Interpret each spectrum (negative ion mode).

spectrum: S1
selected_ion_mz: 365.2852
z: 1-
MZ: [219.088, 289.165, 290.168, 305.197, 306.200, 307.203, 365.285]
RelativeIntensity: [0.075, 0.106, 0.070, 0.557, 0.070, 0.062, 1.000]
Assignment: Ion formula probably C26H37O-. This ion alone may not settle the call. Elutes at 10.5 min.

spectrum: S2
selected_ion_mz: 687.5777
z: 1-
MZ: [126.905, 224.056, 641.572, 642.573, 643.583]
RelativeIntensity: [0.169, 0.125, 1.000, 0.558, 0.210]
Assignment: Reads as inorganic or metal-containing ion. (p = 0.80). Elutes at 10.5 min.

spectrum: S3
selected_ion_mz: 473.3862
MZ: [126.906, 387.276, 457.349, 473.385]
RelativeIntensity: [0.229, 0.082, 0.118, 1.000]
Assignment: Ion formula probably C27H53O6-. This scan alone may not settle the call. Elutes at 10.5 min.

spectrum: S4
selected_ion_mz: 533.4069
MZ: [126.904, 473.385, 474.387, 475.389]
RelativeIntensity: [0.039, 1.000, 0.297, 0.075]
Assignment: Ion formula probably C29H57O8-. This ion alone may not settle the call. (p = 0.63). Elutes at 10.5 min.
Peaks:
- 473.385 C27H53O6- (C2H4O2 lost)

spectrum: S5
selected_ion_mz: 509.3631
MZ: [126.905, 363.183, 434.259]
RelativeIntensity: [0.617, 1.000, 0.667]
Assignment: Ion formula probably C33H49O4-. This scan alone may not settle the call. Much of the strong signal is not assigned to this ion. Elutes at 10.5 min.

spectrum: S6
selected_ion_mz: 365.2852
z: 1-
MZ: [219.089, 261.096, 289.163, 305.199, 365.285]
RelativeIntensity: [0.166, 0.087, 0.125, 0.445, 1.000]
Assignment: Ion formula probably C26H37O-. This ion alone may not settle the call. Elutes at 10.6 min.

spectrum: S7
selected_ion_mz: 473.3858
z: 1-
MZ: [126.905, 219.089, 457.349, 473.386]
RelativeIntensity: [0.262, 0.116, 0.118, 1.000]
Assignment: Ion formula probably C27H53O6-. This ion alone may not settle the call. Elutes at 10.6 min.

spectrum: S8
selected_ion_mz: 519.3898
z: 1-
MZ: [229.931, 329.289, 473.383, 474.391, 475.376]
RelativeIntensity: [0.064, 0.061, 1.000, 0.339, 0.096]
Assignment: Ion formula probably C28H55O8-. Elutes at 10.6 min.

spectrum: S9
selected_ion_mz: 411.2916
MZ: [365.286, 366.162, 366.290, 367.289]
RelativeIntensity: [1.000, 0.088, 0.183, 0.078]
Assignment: Composition C27H39O3-; not identified further. This scan alone may not settle the call. (p = 0.97). Elutes at 10.6 min.
Peaks:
- 365.286 C26H37O- (CH2O2 lost)

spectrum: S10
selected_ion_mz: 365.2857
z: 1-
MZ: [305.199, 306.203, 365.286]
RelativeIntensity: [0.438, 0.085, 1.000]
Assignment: Ion formula probably C26H37O-. This ion alone may not settle the call. Elutes at 10.6 min.

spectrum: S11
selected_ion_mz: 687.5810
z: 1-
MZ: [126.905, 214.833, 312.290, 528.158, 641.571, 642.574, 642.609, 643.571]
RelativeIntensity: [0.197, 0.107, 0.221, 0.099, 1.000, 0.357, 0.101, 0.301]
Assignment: Reads as inorganic or metal-containing ion. (p = 0.80). Elutes at 10.6 min.

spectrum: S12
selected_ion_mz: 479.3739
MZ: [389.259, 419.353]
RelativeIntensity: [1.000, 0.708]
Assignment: Composition C29H51O5-; not identified further. Elutes at 10.6 min.

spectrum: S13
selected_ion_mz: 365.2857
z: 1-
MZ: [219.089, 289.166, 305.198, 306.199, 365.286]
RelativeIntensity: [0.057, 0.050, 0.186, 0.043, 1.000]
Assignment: Ion formula probably C26H37O-. This ion alone may not settle the call. Elutes at 10.6 min.

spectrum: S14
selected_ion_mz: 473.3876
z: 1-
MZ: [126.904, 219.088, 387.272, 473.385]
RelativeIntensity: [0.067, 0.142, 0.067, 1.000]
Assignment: Composition C27H53O6-; not identified further. This scan alone may not settle the call. (p = 0.91). Elutes at 10.6 min.
Peaks:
- 219.088 C9H15O6-
- 473.385 precursor

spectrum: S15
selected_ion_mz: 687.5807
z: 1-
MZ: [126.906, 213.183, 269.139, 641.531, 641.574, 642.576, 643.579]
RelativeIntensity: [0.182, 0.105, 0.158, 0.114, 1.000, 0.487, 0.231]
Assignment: Reads as inorganic or metal-containing ion. (p = 0.80). Elutes at 10.7 min.

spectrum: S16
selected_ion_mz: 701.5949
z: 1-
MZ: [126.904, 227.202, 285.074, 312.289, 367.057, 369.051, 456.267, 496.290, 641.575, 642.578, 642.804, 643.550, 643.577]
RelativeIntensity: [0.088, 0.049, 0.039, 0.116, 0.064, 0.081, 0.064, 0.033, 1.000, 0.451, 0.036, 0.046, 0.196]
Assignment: Ion formula probably C41H81O8-. This ion alone may not settle the call. (p = 0.53). Elutes at 10.7 min.
Peaks:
- 227.202 C14H27O2-
- 641.575 C39H77O6- (C2H4O2 lost)
- 643.550 C38H75O7- (C3H6O lost)

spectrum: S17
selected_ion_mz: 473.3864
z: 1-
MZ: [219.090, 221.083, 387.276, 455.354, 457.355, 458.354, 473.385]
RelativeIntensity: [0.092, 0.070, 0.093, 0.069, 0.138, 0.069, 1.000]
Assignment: Composition C27H53O6-; not identified further. This scan alone may not settle the call. Elutes at 10.7 min.

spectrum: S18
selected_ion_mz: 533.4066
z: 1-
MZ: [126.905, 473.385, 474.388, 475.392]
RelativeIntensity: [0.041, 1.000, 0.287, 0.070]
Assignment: Ion formula probably C29H57O8-. This ion alone may not settle the call. (p = 0.68). Elutes at 10.7 min.
Peaks:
- 473.385 C27H53O6- (C2H4O2 lost)

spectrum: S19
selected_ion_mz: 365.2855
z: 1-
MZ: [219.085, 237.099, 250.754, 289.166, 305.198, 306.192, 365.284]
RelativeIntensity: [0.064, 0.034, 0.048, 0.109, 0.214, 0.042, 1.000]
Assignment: Ion formula probably C26H37O-. This ion alone may not settle the call. Elutes at 10.7 min.

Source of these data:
Source: Asparagopsis taxiformis
Acquired on: Bruker timsTOF
Material: gametophyte thalli
Time: Fall
Sampling year: 2022
Run details: temp: 26; fractiontype: F'; sample source: sample
Data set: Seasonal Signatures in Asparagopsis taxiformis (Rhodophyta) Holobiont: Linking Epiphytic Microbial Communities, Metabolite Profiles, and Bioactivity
